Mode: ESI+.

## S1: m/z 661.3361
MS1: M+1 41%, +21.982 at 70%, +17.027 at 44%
(135.0803 100) C9H11O+
(136.0835 4)
(173.0959 9) C12H13O+
(184.0732 5)
(209.1169 73) C12H17O3+
(210.1202 5)
(325.1791 14)
(493.2579 4) C30H37O6+
Annotation: Tentatively CC(C)(c1ccc(OCC(O)CO)cc1)c1ccc(OCC(O)COc2ccc(C(C)(C)c3ccc(OCC(O)CO)cc3)cc2)cc1 (C39H48O9, [M+H]+). Class: Benzene and substituted derivatives. (p = 0.66). tR 13.3 min. Energy setting: 30.
Structure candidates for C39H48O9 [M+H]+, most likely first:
66% CC(C)(c1ccc(OCC(O)CO)cc1)c1ccc(OCC(O)COc2ccc(C(C)(C)c3ccc(OCC(O)CO)cc3)cc2)cc1
11% COC(O)COc1ccc(C(C)(C)c2ccc(OCC(O)COc3ccc(C(C)(C)c4ccc(OCC(O)OC)cc4)cc3)cc2)cc1
23% not listed

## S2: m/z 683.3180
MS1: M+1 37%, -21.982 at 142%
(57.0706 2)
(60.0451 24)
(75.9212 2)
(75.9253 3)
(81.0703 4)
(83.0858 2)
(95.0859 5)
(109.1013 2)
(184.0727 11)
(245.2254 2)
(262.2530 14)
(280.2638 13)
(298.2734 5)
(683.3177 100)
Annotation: Small ions: 109.1013 C8H13+, 95.0859 C7H11+, 83.0858 C6H11+, 81.0703 C6H9+, 60.0451 C2H6NO+, 57.0706 C4H9+. tR 13.3 min. Energy setting: 30.

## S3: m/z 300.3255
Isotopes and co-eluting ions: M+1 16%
(57.0706 8) C4H9+
(60.0450 1) C2H6NO+
(62.0607 3) C2H8NO+
(69.0703 2) C5H9+
(71.0860 4) C5H11+
(72.0812 5) C4H10N+
(73.0290 4)
(85.1016 3) C6H13+
(90.0917 15) C4H12NO+
(232.1000 2)
(254.2841 4) C17H36N+
(272.2951 4) C17H38NO+
(282.2793 7)
(300.3251 100) precursor
Annotation: Best ion formula, uncertain: C19H42NO+. (p = 0.58). tR 13.3 min. Energy setting: 30.

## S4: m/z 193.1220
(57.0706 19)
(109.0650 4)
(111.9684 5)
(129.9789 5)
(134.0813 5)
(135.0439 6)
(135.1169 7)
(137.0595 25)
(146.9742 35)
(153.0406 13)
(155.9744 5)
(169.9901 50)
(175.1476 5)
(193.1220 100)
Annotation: C12H17O2+; most likely C12H16O2 as [M+H]+. No structure assigned. The spectrum may be mixed. tR 13.3 min. Energy setting: 30.

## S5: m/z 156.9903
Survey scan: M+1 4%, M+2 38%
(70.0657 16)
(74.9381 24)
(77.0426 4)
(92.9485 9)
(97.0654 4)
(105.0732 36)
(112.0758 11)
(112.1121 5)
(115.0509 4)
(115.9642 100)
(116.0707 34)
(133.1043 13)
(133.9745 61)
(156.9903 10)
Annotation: Likely inorganic or metal-containing ion. (p = 0.80). tR 13.3 min. Energy setting: 30.

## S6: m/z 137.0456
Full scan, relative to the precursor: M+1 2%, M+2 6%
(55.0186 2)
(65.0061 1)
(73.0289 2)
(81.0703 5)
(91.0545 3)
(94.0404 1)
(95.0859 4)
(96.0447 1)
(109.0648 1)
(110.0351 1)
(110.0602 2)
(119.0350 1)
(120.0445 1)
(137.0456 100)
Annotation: The ion is C5H5N4O+. tR 13.3 min. Energy setting: 30.

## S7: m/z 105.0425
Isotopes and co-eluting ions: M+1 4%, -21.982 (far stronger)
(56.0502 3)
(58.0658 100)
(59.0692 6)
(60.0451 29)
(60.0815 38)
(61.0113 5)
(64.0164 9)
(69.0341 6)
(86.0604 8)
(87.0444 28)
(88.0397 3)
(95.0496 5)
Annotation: Small ions: 60.0451 C2H6NO+. tR 13.3 min. Energy setting: 30.

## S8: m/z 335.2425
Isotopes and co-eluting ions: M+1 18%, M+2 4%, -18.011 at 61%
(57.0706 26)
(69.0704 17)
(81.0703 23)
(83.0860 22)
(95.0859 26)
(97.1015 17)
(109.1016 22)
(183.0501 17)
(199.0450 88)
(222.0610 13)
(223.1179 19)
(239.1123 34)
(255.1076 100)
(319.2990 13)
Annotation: Small ions: 109.1016 C8H13+, 97.1015 C7H13+, 95.0859 C7H11+, 83.0860 C6H11+, 81.0703 C6H9+, 69.0704 C5H9+, 57.0706 C4H9+. tR 13.3 min. Energy setting: 30.

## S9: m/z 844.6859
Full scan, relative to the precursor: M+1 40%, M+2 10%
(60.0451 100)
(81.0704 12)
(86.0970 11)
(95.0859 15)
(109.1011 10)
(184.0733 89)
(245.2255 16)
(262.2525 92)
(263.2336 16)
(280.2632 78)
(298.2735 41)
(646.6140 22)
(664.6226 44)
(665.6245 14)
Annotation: Small ions: 109.1011 C8H13+, 95.0859 C7H11+, 86.0970 C5H12N+, 81.0704 C6H9+, 60.0451 C2H6NO+. tR 13.3 min. Energy setting: 30.

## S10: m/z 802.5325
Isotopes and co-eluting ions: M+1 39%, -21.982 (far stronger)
(86.0969 16) C5H12N+
(146.9816 27) C2H5NaO4P+
(184.0732 100)
(185.0770 5)
(619.4694 7)
Annotation: Best ion formula, uncertain: C44H78NNaO8P+. Class: Glycerophospholipids. (p = 0.87). tR 13.3 min. Energy setting: 30.

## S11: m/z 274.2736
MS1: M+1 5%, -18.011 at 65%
(57.0707 2) C4H9+
(69.0706 1) C5H9+
(81.0703 1) C6H9+
(87.0266 1)
(88.0761 2)
(95.0860 2) C7H11+
(106.0865 3)
(113.0599 1)
(126.1280 2)
(170.1903 1) C11H24N+
(212.2376 1) C14H30N+
(256.2630 4)
(257.1565 1)
(274.2739 100) precursor
Annotation: The ion is C16H36NO2+. Class: Fatty Acyls. (p = 1.00). tR 13.4 min. Energy setting: 30.

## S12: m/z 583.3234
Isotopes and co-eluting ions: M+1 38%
(57.0707 15) C4H9+
(69.0707 4)
(71.0861 16) C5H11+
(81.0704 10) C6H9+
(83.0860 8) C6H11+
(85.1017 12) C6H13+
(95.0859 14) C7H11+
(97.1016 8) C7H13+
(98.9845 13) H4O4P+
(109.1016 10) C8H13+
(123.1168 7) C9H15+
(155.0103 100) C3H8O5P+
(184.0736 9)
(341.3045 35) C21H41O3+
Annotation: Likely the lipid LPI 18:0 (C27H53O12P, [M+H-H2O]+). (p = 0.83). tR 13.4 min. Energy setting: 30.

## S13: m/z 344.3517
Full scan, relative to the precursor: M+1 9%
(57.0706 8) C4H9+
(71.0861 6) C5H11+
(85.1016 5) C6H13+
(88.0761 7)
(106.0865 26)
(156.9978 4)
(195.0504 6)
(211.0449 13)
(213.0606 8)
(229.0552 7)
(270.2780 2)
(288.2894 11) C17H38NO2+
(326.3414 3) C21H44NO+
(344.3518 100) precursor
Annotation: Best ion formula, uncertain: C21H46NO2+. (p = 0.88). tR 13.4 min. Energy setting: 30.

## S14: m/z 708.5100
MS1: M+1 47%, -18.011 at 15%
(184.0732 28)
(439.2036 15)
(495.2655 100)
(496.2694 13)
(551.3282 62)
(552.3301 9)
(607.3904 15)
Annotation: Tentative formulas, best first: C44H71NO4P+ 0.31. tR 13.4 min. Energy setting: 30.

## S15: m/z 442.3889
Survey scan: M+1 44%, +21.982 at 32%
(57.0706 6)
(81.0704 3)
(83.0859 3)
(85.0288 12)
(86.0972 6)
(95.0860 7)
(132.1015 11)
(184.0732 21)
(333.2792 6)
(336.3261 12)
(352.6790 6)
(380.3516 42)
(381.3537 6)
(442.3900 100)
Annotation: Small ions: 95.0860 C7H11+, 86.0972 C5H12N+, 85.0288 C4H5O2+, 83.0859 C6H11+, 81.0704 C6H9+. tR 13.4 min. Energy setting: 30.

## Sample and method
Sample origin: Mus musculus
Instrument: Thermo Q Exactive Orbitrap
Time: day 21 after surgery
Treatment: unilateral ischemia-reperfusion (UIR)
Method: positive mode
Strain: C57BL/6
Material: kidney
Sample: surgery: UIR
Dataset: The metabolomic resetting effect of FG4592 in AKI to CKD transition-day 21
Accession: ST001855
